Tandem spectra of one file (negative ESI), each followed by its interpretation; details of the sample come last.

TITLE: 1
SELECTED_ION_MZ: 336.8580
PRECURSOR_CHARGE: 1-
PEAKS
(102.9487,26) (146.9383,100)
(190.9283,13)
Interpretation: Likely inorganic or metal-containing ion. RT 0.4 min. CE 30.

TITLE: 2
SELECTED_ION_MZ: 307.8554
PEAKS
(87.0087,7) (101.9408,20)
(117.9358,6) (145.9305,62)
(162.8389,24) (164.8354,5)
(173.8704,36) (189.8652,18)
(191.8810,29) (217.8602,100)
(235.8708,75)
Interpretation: Likely inorganic or metal-containing ion. RT 0.4 min. CE 30.

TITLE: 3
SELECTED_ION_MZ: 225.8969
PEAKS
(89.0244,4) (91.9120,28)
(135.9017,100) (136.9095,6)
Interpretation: Likely inorganic or metal-containing ion. RT 0.4 min. CE 30.

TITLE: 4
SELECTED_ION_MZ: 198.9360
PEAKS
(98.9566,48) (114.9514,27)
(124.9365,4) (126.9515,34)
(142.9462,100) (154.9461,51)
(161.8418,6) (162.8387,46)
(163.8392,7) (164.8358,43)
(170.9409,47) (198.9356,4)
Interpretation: Likely inorganic or metal-containing ion. RT 0.4 min. CE 30.

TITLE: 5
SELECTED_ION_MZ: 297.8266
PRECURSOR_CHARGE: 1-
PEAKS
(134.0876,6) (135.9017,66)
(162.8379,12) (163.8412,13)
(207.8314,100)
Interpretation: Likely inorganic or metal-containing ion. RT 0.4 min. CE 30.

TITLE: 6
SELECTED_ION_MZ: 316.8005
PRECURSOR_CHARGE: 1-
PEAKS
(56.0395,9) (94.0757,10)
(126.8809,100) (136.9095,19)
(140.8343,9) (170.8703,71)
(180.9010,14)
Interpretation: Likely inorganic or metal-containing ion. RT 0.4 min. CE 30.

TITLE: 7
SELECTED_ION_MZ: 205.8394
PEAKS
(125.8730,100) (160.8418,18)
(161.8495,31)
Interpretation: Likely inorganic or metal-containing ion. RT 0.4 min. CE 30.

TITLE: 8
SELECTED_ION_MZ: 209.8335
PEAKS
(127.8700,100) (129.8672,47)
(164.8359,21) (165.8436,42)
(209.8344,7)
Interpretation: Likely inorganic or metal-containing ion. RT 0.4 min. CE 30.

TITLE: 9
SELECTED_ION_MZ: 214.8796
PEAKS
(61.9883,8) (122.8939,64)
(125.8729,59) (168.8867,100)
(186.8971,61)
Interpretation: Likely inorganic or metal-containing ion. RT 0.4 min. CE 30.

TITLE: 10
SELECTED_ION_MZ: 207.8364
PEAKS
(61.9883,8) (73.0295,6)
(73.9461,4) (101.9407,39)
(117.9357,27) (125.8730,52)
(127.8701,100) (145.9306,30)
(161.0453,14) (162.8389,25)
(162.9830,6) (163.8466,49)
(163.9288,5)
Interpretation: Likely inorganic or metal-containing ion. The spectrum may be mixed. RT 0.4 min. CE 30.

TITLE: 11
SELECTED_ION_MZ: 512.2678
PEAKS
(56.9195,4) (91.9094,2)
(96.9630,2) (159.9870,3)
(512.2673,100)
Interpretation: Best ion formula, uncertain: C26H42NO7S-. RT 0.4 min. CE 30.

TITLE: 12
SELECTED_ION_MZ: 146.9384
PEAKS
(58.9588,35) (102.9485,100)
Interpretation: Reads as iron adduct ion (FeC2H3O4-). RT 0.4 min. CE 30.

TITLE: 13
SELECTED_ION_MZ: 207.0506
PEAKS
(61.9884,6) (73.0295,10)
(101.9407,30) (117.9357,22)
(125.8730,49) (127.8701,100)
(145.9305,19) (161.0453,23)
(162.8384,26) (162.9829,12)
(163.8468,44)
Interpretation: Composition C7H11O7-; not identified further. Some main peaks are unassigned, so the spectrum may be mixed. The spectrum may be mixed. RT 0.4 min. CE 30.

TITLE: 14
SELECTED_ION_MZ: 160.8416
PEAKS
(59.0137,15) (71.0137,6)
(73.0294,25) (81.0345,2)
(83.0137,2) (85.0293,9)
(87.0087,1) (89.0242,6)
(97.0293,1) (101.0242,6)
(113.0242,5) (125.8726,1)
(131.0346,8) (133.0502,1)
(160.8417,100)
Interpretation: No formula scored well. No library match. The spectrum may be mixed. RT 0.4 min. CE 30.

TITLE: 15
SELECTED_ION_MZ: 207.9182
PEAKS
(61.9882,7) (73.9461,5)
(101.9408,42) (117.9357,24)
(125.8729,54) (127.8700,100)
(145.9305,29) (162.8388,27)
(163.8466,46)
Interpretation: Likely inorganic or metal-containing ion. The spectrum may be mixed. RT 0.4 min. CE 30.

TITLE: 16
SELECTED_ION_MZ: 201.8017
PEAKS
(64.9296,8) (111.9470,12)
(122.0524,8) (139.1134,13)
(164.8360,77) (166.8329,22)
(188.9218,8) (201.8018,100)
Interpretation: Likely inorganic or metal-containing ion. RT 0.4 min. CE 30.

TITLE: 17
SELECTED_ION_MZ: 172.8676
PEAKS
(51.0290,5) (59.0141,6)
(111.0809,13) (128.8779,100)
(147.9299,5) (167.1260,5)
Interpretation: Likely inorganic or metal-containing ion. RT 0.4 min. CE 30.

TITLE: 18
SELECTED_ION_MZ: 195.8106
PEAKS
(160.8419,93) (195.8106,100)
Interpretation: Likely inorganic or metal-containing ion. This scan alone may not settle the call. RT 0.4 min. CE 30.

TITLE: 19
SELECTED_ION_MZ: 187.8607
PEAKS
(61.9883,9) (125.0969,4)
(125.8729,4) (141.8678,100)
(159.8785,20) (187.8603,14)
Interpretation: Likely inorganic or metal-containing ion. RT 0.4 min. CE 30.

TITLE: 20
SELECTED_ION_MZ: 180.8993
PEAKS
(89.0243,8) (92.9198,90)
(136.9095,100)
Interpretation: Likely inorganic or metal-containing ion. RT 0.4 min. CE 30.

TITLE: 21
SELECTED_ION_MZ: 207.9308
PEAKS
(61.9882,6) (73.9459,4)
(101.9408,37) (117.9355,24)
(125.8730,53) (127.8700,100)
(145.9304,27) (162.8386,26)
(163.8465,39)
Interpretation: Likely inorganic or metal-containing ion. The spectrum may be mixed. RT 0.4 min. CE 30.

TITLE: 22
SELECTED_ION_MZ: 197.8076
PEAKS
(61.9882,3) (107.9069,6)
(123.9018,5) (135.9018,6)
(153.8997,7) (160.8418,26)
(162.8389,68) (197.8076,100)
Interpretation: Likely inorganic or metal-containing ion. RT 0.4 min. CE 30.

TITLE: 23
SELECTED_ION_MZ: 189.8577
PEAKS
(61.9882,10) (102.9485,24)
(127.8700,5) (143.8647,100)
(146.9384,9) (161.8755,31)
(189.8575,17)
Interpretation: Likely inorganic or metal-containing ion. This scan alone may not settle the call. RT 0.4 min. CE 30.

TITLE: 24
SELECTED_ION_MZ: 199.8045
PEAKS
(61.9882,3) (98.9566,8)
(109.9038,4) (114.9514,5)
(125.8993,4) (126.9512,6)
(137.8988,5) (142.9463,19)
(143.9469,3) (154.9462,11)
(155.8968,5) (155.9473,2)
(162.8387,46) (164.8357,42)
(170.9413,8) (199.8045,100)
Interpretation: Likely inorganic or metal-containing ion. RT 0.4 min. CE 30.

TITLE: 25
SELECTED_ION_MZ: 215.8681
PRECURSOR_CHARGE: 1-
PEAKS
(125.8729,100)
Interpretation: Likely inorganic or metal-containing ion. RT 0.4 min. CE 30.

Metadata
Species: Mus musculus
Mass spectrometer: Thermo Orbitrap Exploris 120
Study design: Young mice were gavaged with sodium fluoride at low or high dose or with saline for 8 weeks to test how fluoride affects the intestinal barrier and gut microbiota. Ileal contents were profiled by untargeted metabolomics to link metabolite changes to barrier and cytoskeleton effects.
Sample: strain: C57BL/6J; dose: 0 mg/kg; material: ileal contents; treatment: saline control (gavage); extract: 80% methanol-water; time: 8 weeks
Data set: High fluoride exposure disrupts the intestinal microbiota and induces intestinal barrier damage
Accession: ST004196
